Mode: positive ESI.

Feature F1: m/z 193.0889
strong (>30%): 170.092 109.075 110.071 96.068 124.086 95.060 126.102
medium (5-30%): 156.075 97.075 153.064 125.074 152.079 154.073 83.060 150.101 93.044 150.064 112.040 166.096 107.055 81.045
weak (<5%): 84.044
Unknown. Retention time: 0.2 min.

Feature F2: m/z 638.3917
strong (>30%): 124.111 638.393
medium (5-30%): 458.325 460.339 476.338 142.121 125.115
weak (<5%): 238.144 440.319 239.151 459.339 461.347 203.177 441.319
Formula candidates: C34H56NO10+, score 0.13. Fragments with one fitting formula: 124.111 C8H14N+. Retention time: 4.3 min.

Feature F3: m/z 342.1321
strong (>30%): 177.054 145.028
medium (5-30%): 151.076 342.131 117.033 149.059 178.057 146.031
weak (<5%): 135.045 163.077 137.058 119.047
Best ion formula, uncertain: C19H20NO5+. A better scan would help confirm this. Confidence 0.84. Retention time: 4.5 min.
Fragment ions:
- 117.033: C8H5O+
- 145.028: C9H5O2+
- 149.059: C9H9O2+
- 151.076: C9H11O2+
- 177.054: C10H9O3+
- 342.131: C19H20NO5+ precursor

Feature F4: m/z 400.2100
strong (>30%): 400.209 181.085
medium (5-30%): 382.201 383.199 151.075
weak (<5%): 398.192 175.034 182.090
Likely formula C21H31NO5 ([M+Na]+, ion C21H31NNaO5+). Class: Benzodioxoles. Another ion of the same compound would help confirm this. Confidence 0.82. Retention time: 5.4 min.
Fragment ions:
- 151.075: C9H11O2+
- 181.085: C10H13O3+
- 400.209: C21H31NNaO5+ precursor

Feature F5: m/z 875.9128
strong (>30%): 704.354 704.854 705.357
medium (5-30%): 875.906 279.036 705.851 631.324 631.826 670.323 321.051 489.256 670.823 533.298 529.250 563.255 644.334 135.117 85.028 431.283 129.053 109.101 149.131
Fragments with one fitting formula: 149.131 C11H17+, 135.117 C10H15+, 109.101 C8H13+, 85.028 C4H5O2+. Retention time: 5.7 min.

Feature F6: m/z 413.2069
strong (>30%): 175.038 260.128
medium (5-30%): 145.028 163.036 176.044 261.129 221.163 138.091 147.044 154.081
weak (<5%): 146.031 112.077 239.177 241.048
Likely formula C23H28N2O5 ([M+H]+, ion C23H29N2O5+). Class: Benzodioxoles. Confidence 0.82. Retention time: 5.8 min.
Fragment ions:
- 138.091: C8H12NO+
- 145.028: C9H5O2+
- 147.044: C9H7O2+
- 175.038: C10H7O3+
- 221.163: C13H21N2O+
- 260.128: C15H18NO3+

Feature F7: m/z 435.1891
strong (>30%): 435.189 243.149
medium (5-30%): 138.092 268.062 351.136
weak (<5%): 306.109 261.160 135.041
Likely formula C23H28N2O5 ([M+Na]+, ion C23H28N2NaO5+). Another ion of the same compound would help confirm this. Confidence 0.76. Retention time: 5.8 min.
Fragment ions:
- 135.041: C6H8NaO2+
- 243.149: C15H19N2O+
- 306.109: C17H17NNaO3+
- 435.189: C23H28N2NaO5+ precursor

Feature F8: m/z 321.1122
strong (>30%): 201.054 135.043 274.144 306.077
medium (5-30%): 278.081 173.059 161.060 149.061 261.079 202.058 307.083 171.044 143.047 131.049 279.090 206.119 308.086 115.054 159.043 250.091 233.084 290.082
Best ion formula, uncertain: C20H17O4+. A better scan would help confirm this. Confidence 0.77. Retention time: 5.9 min.
Fragment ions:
- 115.054: C9H7+
- 131.049: C9H7O+
- 135.043: C8H7O2+
- 159.043: C10H7O2+
- 161.060: C10H9O2+
- 171.044: C11H7O2+
- 173.059: C11H9O2+
- 201.054: C12H9O3+
Candidates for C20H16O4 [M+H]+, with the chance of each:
- 6-hydroxy-8,8-dimethyl-2-phenylpyrano[2,3-h]chromen-4-one, CC1(C)C=Cc2c(c(O)cc3c(=O)cc(-c4ccccc4)oc23)O1 (12%)
- Erythrinin A, CC1(C)C=Cc2cc3c(=O)c(-c4ccc(O)cc4)coc3cc2O1 (6%)
- something else (82%)

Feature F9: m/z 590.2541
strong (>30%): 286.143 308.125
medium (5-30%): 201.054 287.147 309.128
Formula candidates: C37H36NO6+, score 0.38. Retention time: 6.1 min.

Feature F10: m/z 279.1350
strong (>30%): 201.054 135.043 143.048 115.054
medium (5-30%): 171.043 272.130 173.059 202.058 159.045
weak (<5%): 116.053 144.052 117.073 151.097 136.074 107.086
Formula candidates: C14H19N2O4+, score 0.18. Fragments with one fitting formula: 115.054 C9H7+. Retention time: 6.4 min.

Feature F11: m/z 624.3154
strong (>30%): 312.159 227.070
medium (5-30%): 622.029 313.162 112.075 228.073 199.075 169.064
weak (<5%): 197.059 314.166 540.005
Formula candidates: C35H46NO9+, score 0.23. Fragments with one fitting formula: 112.075 C6H10NO+. Retention time: 6.5 min.

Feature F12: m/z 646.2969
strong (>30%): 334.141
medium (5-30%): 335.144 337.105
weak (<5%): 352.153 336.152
Formula candidates: C30H49NO12P+, score 0.15. Retention time: 6.5 min.

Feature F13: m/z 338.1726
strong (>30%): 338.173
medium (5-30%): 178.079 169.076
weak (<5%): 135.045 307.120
The ion is C19H25NNaO3+. Another ion of the same compound would help confirm this. Retention time: 6.7 min.

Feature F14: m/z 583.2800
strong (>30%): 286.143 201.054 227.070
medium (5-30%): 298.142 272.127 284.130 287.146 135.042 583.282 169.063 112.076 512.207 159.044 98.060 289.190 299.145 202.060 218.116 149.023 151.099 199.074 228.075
Likely formula C35H38N2O6 ([M+H]+, ion C35H39N2O6+). Class: Benzodioxoles. Confidence 0.90. Retention time: 6.9 min.
Fragment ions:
- 98.060: C5H8NO+
- 112.076: C6H10NO+
- 149.023: C8H5O3+
- 159.044: C10H7O2+
- 169.063: C12H9O+
- 199.074: C13H11O2+
- 201.054: C12H9O3+
- 218.116: C13H16NO2+
- 227.070: C14H11O3+
- 272.127: C16H18NO3+
- 284.130: C20H16N2+•
- 286.143: C17H20NO3+
- 289.190: C17H25N2O2+
- 298.142: C18H20NO3+
- 512.207: C31H30NO6+ (C4H9N lost)
- 583.282: C35H39N2O6+ precursor

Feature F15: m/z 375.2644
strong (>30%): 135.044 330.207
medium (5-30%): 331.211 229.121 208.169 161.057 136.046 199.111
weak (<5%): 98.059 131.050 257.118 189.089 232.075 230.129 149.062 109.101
Likely formula C22H34N2O3 ([M+H]+, ion C22H35N2O3+). Class: Benzodioxoles. Confidence 0.77. Retention time: 7.0 min.
Fragment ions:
- 98.059: C5H8NO+
- 131.050: C9H7O+
- 135.044: C8H7O2+
- 199.111: C14H15O+
- 208.169: C13H22NO+
- 229.121: C15H17O2+
- 330.207: C20H28NO3+ (C2H7N lost)

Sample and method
Source given for the study: food metagenome
Instrument: maXis
Method: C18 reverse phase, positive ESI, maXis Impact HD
Extract: ethanol-water
Material: food
Data set: GFOP - Food - Plate1-26;28
MassIVE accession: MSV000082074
